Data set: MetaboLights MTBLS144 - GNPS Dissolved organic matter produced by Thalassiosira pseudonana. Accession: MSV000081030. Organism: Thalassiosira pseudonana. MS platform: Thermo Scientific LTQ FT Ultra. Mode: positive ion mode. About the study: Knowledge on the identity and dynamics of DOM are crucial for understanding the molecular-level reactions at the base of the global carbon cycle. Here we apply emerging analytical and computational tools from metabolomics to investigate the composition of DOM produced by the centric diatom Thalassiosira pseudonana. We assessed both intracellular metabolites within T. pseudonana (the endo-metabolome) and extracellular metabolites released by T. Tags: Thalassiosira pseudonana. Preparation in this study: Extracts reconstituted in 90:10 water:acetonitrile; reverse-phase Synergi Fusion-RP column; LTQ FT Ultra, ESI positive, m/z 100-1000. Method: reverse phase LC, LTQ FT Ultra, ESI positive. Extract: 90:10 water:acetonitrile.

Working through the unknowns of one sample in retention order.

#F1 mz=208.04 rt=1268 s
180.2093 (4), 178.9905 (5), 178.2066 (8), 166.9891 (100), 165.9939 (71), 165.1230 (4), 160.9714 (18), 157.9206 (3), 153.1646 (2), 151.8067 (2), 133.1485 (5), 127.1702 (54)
Reads as inorganic or metal-containing ion. This scan alone may not settle the call.

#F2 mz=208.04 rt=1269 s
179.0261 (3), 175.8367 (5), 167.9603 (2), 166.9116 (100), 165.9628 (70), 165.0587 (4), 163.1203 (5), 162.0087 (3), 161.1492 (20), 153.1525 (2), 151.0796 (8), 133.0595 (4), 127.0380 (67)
Reads as inorganic or metal-containing ion. This scan alone may not settle the call.

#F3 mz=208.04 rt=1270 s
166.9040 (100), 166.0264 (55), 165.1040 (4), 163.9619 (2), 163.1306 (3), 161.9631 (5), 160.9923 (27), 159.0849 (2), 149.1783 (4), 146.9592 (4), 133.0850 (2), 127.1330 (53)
Reads as inorganic or metal-containing ion. This scan alone may not settle the call.

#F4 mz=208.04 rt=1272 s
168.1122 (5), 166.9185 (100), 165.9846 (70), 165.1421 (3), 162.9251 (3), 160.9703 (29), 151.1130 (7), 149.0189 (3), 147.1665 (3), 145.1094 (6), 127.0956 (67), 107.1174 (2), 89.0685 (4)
Reads as inorganic or metal-containing ion. This scan alone may not settle the call.

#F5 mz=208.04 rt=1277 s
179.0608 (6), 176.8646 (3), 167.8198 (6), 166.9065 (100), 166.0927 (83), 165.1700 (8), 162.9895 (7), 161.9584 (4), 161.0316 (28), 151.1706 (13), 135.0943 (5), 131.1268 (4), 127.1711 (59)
Reads as inorganic or metal-containing ion. This scan alone may not settle the call.

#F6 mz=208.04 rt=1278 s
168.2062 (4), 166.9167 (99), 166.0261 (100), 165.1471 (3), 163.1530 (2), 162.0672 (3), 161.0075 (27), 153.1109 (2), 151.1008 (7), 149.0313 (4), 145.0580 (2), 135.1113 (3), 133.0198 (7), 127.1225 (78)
Reads as inorganic or metal-containing ion. This scan alone may not settle the call.

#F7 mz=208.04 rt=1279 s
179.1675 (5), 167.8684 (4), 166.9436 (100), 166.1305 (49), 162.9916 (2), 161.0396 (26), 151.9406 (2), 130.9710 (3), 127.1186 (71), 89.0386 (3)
Reads as inorganic or metal-containing ion. This scan alone may not settle the call.

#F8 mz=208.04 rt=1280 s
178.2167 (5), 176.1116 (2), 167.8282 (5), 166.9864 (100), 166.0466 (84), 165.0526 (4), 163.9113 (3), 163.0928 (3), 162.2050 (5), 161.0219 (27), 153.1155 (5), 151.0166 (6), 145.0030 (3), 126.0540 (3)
Reads as inorganic or metal-containing ion. This scan alone may not settle the call.

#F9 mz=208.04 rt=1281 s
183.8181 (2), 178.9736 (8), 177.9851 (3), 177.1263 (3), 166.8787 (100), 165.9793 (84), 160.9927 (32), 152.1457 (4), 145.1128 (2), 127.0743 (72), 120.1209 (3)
Reads as inorganic or metal-containing ion. This scan alone may not settle the call.

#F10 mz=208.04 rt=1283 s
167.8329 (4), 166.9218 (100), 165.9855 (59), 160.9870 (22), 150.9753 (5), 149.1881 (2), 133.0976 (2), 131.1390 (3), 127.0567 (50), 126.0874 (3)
Reads as inorganic or metal-containing ion. This scan alone may not settle the call.

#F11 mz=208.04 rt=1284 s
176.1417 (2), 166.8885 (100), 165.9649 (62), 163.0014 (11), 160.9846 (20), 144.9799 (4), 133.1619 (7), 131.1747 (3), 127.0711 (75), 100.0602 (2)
Reads as inorganic or metal-containing ion. This scan alone may not settle the call.

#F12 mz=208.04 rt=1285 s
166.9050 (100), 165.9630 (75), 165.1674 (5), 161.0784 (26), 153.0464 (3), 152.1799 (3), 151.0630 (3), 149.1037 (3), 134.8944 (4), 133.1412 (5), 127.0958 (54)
Reads as inorganic or metal-containing ion. This scan alone may not settle the call.

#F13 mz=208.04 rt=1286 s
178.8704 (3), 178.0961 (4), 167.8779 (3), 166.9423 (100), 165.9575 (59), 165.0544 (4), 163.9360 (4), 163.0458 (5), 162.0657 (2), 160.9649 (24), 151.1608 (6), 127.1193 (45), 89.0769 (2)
Reads as inorganic or metal-containing ion. This scan alone may not settle the call.

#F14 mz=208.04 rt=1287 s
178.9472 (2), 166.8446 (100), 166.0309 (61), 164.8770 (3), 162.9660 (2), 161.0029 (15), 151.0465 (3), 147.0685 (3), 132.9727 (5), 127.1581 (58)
Reads as inorganic or metal-containing ion. This scan alone may not settle the call.

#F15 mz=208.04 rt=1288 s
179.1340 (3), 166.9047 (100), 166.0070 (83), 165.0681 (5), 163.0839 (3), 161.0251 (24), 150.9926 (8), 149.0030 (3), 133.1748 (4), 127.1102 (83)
Reads as inorganic or metal-containing ion. This scan alone may not settle the call.
